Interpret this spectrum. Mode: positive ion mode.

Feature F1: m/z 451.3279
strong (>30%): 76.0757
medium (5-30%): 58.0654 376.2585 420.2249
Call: Tentative formulas, best first: C24H43N4O4+ (76% of fragment height). Top candidate: [M+H]+ of C24H42N4O4. Assuming C24H43N4O4+: fragment formulas: 376.2585 C21H34N3O3+, 76.0757 C3H10NO+, 58.0654 C3H8N+. Retention time: 746 s.

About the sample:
Study organism: Mus musculus
Instrument: Q Exactive HF
Dataset: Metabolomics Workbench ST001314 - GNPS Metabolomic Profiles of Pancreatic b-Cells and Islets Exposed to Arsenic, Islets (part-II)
